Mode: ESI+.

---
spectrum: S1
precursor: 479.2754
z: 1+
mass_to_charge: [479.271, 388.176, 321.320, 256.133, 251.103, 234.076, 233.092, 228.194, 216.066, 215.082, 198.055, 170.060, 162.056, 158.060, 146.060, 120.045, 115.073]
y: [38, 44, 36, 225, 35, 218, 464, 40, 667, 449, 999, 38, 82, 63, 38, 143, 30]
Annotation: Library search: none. Formula candidates: C25H39N2O7+, score 0.37. Elutes at 256 s.

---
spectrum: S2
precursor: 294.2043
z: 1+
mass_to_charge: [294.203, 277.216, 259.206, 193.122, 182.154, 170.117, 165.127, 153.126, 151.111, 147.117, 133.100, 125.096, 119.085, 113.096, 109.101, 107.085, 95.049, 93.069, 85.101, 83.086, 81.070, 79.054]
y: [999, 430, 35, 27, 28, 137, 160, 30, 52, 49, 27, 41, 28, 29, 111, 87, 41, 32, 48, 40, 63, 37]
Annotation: Ion C15H29NNaO3+, likely [M+Na]+ of C15H29NO3; structure open. This ion alone may not settle the call. Estimated probability 0.89. Elutes at 264 s.
Peak formulas, by exact mass: 79.054 = C6H7+ | 81.070 = C6H9+ | 83.086 = C6H11+ | 85.101 = C6H13+ | 93.069 = C7H9+ | 95.049 = C6H7O+ loss of C9H22NNaO2 | 107.085 = C8H11+ loss of C7H18NNaO3 | 109.101 = C8H13+ loss of C7H16NNaO3 | 113.096 = C7H13O+ loss of C8H16NNaO2 | 119.085 = C9H11+ loss of C6H18NNaO3 | 125.096 = C8H13O+ loss of C7H16NNaO2 | 133.100 = C10H13+ loss of C5H16NNaO3 | 147.117 = C11H15+ loss of C4H14NNaO3 | 151.111 = C10H15O+ loss of C5H14NNaO2 | 153.126 = C8H18NaO+ loss of C7H11NO2 | 165.127 = C11H17O+ loss of C4H12NNaO2 | 170.117 = C9H16NO2+ loss of C6H13NaO | 182.154 = C11H20NO+ loss of C4H9NaO2 | 193.122 = C12H17O2+ loss of C3H12NNaO | 294.203 = C15H29NNaO3+ precursor

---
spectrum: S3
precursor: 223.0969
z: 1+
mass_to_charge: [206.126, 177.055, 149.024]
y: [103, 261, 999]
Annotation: [M+H]+ of C12H14O4; best candidate, uncertain: Diethyl phthalate, CCOC(=O)c1ccccc1C(=O)OCC. Estimated probability 0.51. Elutes at 264 s.
Candidates for C12H14O4 [M+H]+, with the chance of each: 51% Diethyl phthalate, CCOC(=O)c1ccccc1C(=O)OCC | 5% Monobutyl phthalate, CCCCOC(=O)c1ccccc1C(=O)O | 44% none of these
Peak formulas, by exact mass: 149.024 = C8H5O3+ loss of C4H10O | 177.055 = C10H9O3+ loss of C2H6O

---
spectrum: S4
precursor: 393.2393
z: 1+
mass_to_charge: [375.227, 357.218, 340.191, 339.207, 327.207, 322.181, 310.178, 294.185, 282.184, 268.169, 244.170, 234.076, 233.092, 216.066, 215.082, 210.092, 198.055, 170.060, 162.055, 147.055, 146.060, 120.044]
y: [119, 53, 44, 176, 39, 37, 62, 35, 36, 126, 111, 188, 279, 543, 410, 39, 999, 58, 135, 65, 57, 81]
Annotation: Ion C21H33N2O5+, likely [M+H]+ of C21H32N2O5; structure open. Estimated probability 0.75. Elutes at 265 s.
Peak formulas, by exact mass: 120.044 = C7H6NO+ | 146.060 = C9H8NO+ | 147.055 = C8H7N2O+ | 162.055 = C9H8NO2+ | 170.060 = C11H8NO+ | 198.055 = C12H8NO2+ loss of C9H25NO3 | 215.082 = C12H11N2O2+ loss of C9H22O3 | 216.066 = C12H10NO3+ loss of C9H23NO2 | 233.092 = C12H13N2O3+ loss of C9H20O2 | 234.076 = C12H12NO4+ loss of C9H21NO | 244.170 = C16H22NO+ loss of C5H11NO4 | 268.169 = C18H22NO+ loss of C3H11NO4 | 339.207 = C21H27N2O2+ loss of 3 H2O | 340.191 = C21H26NO3+ loss of 2 H2O + NH3 | 357.218 = C21H29N2O3+ loss of 2 H2O | 375.227 = C21H31N2O4+ loss of H2O

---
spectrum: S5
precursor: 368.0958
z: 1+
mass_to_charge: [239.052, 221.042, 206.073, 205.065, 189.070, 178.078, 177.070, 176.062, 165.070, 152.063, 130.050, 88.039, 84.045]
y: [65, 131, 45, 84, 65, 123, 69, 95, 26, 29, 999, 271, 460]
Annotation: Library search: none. Formula candidates: C20H18NO4S+, score 0.60. If right, neutral C20H17NO4S, [M+H]+. Under C20H18NO4S+: fragments: 239.052 C15H11OS+, 221.042 C15H9S+, 205.065 C15H9O+, 189.070 C15H9+, 177.070 C14H9+, 130.050 C5H8NO3+, 88.039 C3H6NO2+, 84.045 C4H6NO+. Elutes at 268 s.

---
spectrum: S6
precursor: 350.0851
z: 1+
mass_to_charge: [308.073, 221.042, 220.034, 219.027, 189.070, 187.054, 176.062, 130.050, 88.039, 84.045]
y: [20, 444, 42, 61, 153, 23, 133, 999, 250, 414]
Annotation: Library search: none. Formula candidates: C20H16NO3S+, score 0.56. Under C20H16NO3S+: peaks explained: 221.042 C15H9S+, 189.070 C15H9+, 130.050 C5H8NO3+, 88.039 C3H6NO2+, 84.045 C4H6NO+. Neutral losses: C5H7NO3 to 221.042. Elutes at 268 s.

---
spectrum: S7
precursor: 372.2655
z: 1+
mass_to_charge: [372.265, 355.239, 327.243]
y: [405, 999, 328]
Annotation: Ion C22H34N3O2+, likely [M+H]+ of C22H33N3O2; structure open. Estimated probability 0.84. Elutes at 270 s.
Candidates for C22H30N2O2 [M+NH4]+, with the chance of each: 13% Aspidospermine, CCC12CCCN3CCC4(c5cccc(OC)c5N(C(C)=O)C4CC1)C32 | 87% none of these
Peak formulas, by exact mass: 327.243 = C21H31N2O+ loss of CH3NO | 355.239 = C22H31N2O2+ loss of NH3 | 372.265 = C22H34N3O2+ precursor

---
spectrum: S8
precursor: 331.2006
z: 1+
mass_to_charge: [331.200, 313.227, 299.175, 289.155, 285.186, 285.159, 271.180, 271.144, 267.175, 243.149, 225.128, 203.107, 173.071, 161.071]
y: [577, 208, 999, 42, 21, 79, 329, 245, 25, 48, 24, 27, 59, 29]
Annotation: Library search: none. Formula candidates: C19H27N2O3+, score 0.42. Neutral losses: CH4O to 299.175, C2H4O2 to 271.180. Elutes at 272 s.

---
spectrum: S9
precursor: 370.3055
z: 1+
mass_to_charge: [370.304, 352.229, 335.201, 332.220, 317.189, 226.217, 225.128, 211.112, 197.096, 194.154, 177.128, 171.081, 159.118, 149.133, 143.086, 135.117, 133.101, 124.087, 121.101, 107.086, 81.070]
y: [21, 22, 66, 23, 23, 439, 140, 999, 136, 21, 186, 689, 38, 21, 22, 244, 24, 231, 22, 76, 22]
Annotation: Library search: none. No formula scored well. By mass alone: 135.117 C10H15+, 107.086 C8H11+. Elutes at 276 s.

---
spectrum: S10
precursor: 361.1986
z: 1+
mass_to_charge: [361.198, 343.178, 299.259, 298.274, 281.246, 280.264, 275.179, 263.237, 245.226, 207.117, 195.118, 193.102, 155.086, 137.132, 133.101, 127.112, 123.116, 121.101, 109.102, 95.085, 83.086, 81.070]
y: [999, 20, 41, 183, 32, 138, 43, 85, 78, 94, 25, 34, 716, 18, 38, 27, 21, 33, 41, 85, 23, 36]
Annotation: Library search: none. No formula scored well. By mass alone: 155.086 C12H11+, 133.101 C10H13+, 109.102 C8H13+, 95.085 C7H11+, 81.070 C6H9+. Elutes at 278 s.

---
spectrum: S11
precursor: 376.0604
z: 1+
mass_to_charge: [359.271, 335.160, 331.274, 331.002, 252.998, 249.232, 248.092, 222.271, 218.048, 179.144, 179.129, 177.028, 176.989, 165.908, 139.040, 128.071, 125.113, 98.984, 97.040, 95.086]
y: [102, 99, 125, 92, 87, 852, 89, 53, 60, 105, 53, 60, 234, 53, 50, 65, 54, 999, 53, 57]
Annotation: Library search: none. No formula scored well. By mass alone: 139.040 C7H7O3+, 97.040 C4H5N2O+, 95.086 C7H11+. Elutes at 279 s.

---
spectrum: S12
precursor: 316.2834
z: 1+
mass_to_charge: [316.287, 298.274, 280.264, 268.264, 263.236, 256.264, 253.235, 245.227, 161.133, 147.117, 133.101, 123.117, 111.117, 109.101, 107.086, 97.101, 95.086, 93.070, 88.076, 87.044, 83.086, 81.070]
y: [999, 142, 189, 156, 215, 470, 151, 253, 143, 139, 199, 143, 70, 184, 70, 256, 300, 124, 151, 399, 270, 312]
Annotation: Best ion formula, uncertain: C18H38NO3+. Estimated probability 0.87. Elutes at 280 s.
Peak formulas, by exact mass: 81.070 = C6H9+ | 83.086 = C6H11+ | 87.044 = C4H7O2+ | 88.076 = C4H10NO+ | 93.070 = C7H9+ | 95.086 = C7H11+ | 97.101 = C7H13+ | 107.086 = C8H11+ | 109.101 = C8H13+ | 111.117 = C8H15+ | 123.117 = C9H15+ loss of C9H23NO3 | 133.101 = C10H13+ loss of C8H25NO3 | 147.117 = C11H15+ loss of C7H23NO3 | 161.133 = C12H17+ loss of C6H21NO3 | 245.227 = C18H29+ loss of H9NO3 | 256.264 = C16H34NO+ loss of C2H4O2 | 263.236 = C18H31O+ loss of 2 H2O + NH3 | 268.264 = C17H34NO+ loss of CH4O2 | 280.264 = C18H34NO+ loss of 2 H2O | 298.274 = C18H36NO2+ loss of H2O | 316.287 = C18H38NO3+ precursor

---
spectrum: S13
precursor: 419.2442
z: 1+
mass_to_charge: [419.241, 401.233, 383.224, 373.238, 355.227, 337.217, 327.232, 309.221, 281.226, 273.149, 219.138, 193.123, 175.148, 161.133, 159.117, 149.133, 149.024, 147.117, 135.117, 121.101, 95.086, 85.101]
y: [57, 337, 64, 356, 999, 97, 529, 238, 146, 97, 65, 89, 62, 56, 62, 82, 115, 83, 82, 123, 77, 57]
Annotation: Tentatively CC(C)C1=CC23CCC4C(C)(C(=O)O)CCCC4(C)C2CC1C(C(=O)O)C3C(=O)O or a related isomer (C24H34O6, [M+H]+). Estimated probability 0.52. Elutes at 281 s.
Candidates for C24H34O6 [M+H]+, with the chance of each: 37% CC(C)C1=CC23CCC4C(C)(C(=O)O)CCCC4(C)C2CC1C(C(=O)O)C3C(=O)O | 8% CC(C)C1=CC23CCC4C(C)(C(=O)O)CCCC4(C)C2CC1C(OC=O)C3C(=O)O | 5% CC(C)C12C=C3C(CC4C(C)(C(=O)O)CCCC4(C)C3CC1)C(C(=O)O)C2C(=O)O | 50% none of these
Peak formulas, by exact mass: 85.101 = C6H13+ | 95.086 = C7H11+ | 121.101 = C9H13+ | 135.117 = C10H15+ | 147.117 = C11H15+ | 149.024 = C8H5O3+ | 149.133 = C11H17+ | 159.117 = C12H15+ | 161.133 = C12H17+ | 175.148 = C13H19+ | 193.123 = C12H17O2+ | 219.138 = C14H19O2+ | 273.149 = C17H21O3+ loss of C7H14O3 | 281.226 = C21H29+ loss of C3H6O6 | 309.221 = C22H29O+ loss of C2H6O5 | 327.232 = C22H31O2+ loss of C2H4O4 | 337.217 = C23H29O2+ loss of CH6O4 | 355.227 = C23H31O3+ loss of CH2O2 + H2O | 373.238 = C23H33O4+ loss of CH2O2 | 383.224 = C24H31O4+ loss of 2 H2O | 401.233 = C24H33O5+ loss of H2O | 419.241 = C24H35O6+ precursor

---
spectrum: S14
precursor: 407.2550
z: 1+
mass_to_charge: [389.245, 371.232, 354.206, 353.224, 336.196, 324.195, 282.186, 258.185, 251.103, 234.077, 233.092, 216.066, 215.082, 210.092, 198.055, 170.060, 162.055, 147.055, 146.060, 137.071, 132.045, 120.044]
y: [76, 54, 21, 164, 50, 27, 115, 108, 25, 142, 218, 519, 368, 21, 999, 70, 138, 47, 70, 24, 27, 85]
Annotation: Ion C22H35N2O5+, likely [M+H]+ of C22H34N2O5; structure open. Estimated probability 0.88. Elutes at 282 s.
Peak formulas, by exact mass: 120.044 = C7H6NO+ | 146.060 = C9H8NO+ | 147.055 = C8H7N2O+ | 162.055 = C9H8NO2+ | 170.060 = C11H8NO+ | 198.055 = C12H8NO2+ | 215.082 = C12H11N2O2+ loss of C10H24O3 | 216.066 = C12H10NO3+ loss of C10H25NO2 | 233.092 = C12H13N2O3+ loss of C10H22O2 | 234.077 = C12H12NO4+ loss of C10H23NO | 258.185 = C17H24NO+ loss of C5H11NO4 | 282.186 = C19H24NO+ loss of C3H11NO4 | 336.196 = C22H26NO2+ loss of H9NO3 | 353.224 = C22H29N2O2+ loss of 3 H2O | 371.232 = C22H31N2O3+ loss of 2 H2O | 389.245 = C22H33N2O4+ loss of H2O

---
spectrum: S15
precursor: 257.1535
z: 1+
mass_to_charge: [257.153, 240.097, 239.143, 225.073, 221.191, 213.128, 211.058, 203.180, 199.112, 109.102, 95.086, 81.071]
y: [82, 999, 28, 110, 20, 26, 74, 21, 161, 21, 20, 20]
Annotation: Composition C17H21O2+; not identified further. Some main peaks are unassigned, so the spectrum may be mixed. Elutes at 289 s.

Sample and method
Source: Amycolatopsis
Instrument: Q-Exactive
Preparation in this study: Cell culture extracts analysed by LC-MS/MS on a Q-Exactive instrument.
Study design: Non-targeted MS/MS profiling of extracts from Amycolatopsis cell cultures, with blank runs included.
Material: cell culture extract
Method: Q-Exactive LC-MS/MS
Title: Amycolatopsis Extracts
Tags: Amycolatopsis, LC-MS/MS, extracts
